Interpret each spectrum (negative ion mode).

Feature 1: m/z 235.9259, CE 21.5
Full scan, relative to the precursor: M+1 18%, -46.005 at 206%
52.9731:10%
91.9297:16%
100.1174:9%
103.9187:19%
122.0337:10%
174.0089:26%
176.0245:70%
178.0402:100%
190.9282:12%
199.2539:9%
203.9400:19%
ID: Reads as inorganic or metal-containing ion. Estimated probability 0.80. Retention time: 17.5 min.

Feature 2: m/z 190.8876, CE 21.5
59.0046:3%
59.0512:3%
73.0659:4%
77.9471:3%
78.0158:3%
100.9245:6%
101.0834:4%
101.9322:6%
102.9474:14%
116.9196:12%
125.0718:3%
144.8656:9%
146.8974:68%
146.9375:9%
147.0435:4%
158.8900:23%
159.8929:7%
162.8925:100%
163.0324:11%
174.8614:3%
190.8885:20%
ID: Reads as inorganic or metal-containing ion. Estimated probability 0.80. Retention time: 17.5 min.

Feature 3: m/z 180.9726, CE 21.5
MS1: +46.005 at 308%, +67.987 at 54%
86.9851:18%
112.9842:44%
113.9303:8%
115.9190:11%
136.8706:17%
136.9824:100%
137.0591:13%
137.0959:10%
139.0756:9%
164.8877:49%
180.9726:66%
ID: Reads as inorganic or metal-containing ion. Estimated probability 0.80. Retention time: 17.5 min.

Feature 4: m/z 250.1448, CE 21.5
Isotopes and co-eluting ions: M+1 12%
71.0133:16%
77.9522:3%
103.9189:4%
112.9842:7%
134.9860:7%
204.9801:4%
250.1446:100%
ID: Reads as inorganic or metal-containing ion. This scan alone may not settle the call. Estimated probability 0.78. Retention time: 17.5 min.

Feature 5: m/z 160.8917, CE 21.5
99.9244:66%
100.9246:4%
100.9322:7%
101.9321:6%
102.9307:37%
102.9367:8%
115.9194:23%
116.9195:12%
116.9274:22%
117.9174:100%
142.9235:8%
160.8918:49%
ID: Reads as inorganic or metal-containing ion. Estimated probability 0.80. The spectrum may be mixed. Retention time: 17.5 min.

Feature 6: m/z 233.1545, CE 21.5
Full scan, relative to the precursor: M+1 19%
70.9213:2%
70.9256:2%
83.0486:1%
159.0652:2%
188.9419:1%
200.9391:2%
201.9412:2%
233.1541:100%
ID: Reads as inorganic or metal-containing ion. This scan alone may not settle the call. Estimated probability 0.78. Retention time: 17.5 min.

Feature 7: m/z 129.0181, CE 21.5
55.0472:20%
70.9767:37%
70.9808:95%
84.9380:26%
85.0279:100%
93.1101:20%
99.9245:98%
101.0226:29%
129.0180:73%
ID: Reads as inorganic or metal-containing ion. This scan alone may not settle the call. Estimated probability 0.78. The spectrum may be mixed. Retention time: 17.6 min.

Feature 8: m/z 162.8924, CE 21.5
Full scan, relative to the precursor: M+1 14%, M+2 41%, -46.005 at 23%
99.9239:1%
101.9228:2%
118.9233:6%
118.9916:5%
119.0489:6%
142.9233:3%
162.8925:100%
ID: Reads as inorganic or metal-containing ion. This scan alone may not settle the call. Estimated probability 0.78. Retention time: 17.6 min.

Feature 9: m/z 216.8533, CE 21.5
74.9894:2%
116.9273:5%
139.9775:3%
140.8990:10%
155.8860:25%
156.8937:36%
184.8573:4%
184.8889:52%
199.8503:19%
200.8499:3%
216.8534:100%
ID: Reads as inorganic or metal-containing ion. Estimated probability 0.80. The spectrum may be mixed. Retention time: 17.6 min.

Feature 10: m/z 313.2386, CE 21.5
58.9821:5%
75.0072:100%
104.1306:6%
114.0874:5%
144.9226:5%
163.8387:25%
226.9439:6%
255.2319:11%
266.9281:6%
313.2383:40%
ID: Likely formula C18H34O4 ([M-H]-, ion C18H33O4-). Some main peaks are unassigned, so the spectrum may be mixed. Retention time: 17.6 min.

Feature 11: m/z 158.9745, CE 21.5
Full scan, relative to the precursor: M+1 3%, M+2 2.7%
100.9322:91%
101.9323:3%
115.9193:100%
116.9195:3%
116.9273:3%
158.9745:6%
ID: Reads as inorganic or metal-containing ion. Estimated probability 0.80. Retention time: 17.6 min.

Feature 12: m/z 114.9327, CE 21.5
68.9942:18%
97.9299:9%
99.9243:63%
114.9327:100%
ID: Reads as inorganic or metal-containing ion. This scan alone may not settle the call. Estimated probability 0.78. Retention time: 17.6 min.

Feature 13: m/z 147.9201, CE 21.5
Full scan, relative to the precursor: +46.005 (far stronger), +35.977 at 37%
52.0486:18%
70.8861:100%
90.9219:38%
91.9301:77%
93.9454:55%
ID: Reads as inorganic or metal-containing ion. Estimated probability 0.80. Retention time: 17.6 min.

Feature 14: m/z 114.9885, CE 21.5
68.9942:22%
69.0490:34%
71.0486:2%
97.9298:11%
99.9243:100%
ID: Reads as inorganic or metal-containing ion. This scan alone may not settle the call. Estimated probability 0.78. The spectrum may be mixed. Retention time: 17.6 min.

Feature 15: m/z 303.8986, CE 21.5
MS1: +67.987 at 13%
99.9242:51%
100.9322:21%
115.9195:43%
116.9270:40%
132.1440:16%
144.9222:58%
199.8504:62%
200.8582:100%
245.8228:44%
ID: Reads as inorganic or metal-containing ion. Estimated probability 0.80. Retention time: 17.6 min.

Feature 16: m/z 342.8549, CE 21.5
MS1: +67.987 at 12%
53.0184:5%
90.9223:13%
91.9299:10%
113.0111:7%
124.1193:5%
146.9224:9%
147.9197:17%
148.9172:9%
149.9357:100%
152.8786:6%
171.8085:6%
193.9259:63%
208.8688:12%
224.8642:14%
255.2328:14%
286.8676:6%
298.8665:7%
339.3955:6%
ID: Reads as inorganic or metal-containing ion. Estimated probability 0.80. Retention time: 17.6 min.

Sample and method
Source: Solanum lycopersicum
MS platform: Thermo Q Exactive Plus Orbitrap
Preparation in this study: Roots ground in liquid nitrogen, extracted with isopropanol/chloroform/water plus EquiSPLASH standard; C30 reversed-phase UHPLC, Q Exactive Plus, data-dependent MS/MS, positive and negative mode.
This injection: extract: isopropanol/chloroform/methanol lipid extraction; material: roots; method: C30 reversed phase, negative mode; treatment: hypoxia (48 h waterlogging); strain: Moneymaker
Title: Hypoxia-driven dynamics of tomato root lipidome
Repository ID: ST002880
